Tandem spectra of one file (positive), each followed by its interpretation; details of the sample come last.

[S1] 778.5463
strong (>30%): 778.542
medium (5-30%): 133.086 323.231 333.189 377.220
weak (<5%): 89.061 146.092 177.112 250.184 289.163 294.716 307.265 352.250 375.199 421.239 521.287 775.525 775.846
Fragments with one fitting formula: 146.092 C5H12N3O2+, 133.086 C6H13O3+. RT = 658 s

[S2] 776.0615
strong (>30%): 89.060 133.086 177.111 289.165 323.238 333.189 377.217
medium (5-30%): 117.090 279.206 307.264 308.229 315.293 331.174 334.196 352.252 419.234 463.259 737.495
Fragments with one fitting formula: 89.060 C4H9O2+. RT = 660 s

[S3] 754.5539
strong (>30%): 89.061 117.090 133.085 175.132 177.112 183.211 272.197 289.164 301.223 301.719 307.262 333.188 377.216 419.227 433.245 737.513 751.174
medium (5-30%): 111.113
Fragments with one fitting formula: 89.061 C4H9O2+. RT = 660 s

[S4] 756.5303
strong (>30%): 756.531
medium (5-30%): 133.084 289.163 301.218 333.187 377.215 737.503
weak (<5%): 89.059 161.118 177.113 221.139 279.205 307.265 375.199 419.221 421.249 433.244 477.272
Fragments with one fitting formula: 89.059 C4H9O2+. RT = 661 s

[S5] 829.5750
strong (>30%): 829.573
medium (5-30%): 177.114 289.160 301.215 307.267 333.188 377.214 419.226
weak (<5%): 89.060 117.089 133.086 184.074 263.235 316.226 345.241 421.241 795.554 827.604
Fragments with one fitting formula: 133.086 C6H13O3+, 89.060 C4H9O2+. RT = 667 s

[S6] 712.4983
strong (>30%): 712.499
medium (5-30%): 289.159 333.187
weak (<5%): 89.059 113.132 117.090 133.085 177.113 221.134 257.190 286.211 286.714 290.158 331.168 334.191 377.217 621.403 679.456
Fragments with one fitting formula: 113.132 C8H17+, 89.059 C4H9O2+. RT = 670 s

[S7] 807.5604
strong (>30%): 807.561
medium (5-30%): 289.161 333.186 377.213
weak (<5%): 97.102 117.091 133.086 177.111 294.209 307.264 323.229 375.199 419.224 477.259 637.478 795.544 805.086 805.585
Tentative composition C45H80N2O8P+. Another ion of the same compound would help confirm this. RT = 670 s

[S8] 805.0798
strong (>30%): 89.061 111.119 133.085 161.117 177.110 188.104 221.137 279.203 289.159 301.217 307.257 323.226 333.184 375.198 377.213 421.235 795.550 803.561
Fragments with one fitting formula: 89.061 C4H9O2+. RT = 671 s

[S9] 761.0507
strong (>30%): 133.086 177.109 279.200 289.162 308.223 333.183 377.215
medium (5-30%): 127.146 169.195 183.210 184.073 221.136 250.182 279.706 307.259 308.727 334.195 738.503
Fragments with one fitting formula: 169.195 C12H25+, 133.086 C6H13O3+. RT = 678 s

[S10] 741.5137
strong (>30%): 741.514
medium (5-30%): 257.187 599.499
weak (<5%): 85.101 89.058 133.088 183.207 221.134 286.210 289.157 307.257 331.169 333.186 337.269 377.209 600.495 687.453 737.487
Mass differences fit C2H8NO4P to 600.495. Fragments with one fitting formula: 85.101 C6H13+. RT = 681 s

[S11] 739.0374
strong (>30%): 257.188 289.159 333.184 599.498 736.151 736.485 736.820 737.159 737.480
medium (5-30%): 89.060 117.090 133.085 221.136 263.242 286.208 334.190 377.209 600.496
Fragments with one fitting formula: 89.060 C4H9O2+. RT = 683 s

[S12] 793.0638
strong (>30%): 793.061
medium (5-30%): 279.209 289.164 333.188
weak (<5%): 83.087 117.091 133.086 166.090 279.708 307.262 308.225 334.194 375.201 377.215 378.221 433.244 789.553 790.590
Fragments with one fitting formula: 117.091 C6H13O2+. RT = 691 s

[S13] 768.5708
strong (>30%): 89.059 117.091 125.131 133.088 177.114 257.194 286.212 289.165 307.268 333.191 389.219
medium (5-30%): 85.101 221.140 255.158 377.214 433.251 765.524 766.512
Fragments with one fitting formula: 89.059 C4H9O2+, 85.101 C6H13+. RT = 697 s

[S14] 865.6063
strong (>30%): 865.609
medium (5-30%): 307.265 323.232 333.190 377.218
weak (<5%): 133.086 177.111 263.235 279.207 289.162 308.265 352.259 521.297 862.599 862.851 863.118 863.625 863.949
Fragments with one fitting formula: 133.086 C6H13O3+. RT = 698 s

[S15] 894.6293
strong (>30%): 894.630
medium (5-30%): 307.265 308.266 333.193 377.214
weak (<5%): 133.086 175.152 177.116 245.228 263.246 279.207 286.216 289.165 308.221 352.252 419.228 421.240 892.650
Fragments with one fitting formula: 133.086 C6H13O3+. RT = 713 s

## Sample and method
Source given for the study: food metagenome
Instrument: maXis
Sample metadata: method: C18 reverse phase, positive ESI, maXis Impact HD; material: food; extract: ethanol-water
Title: GFOP - Food - Plate1-26;28
Accession: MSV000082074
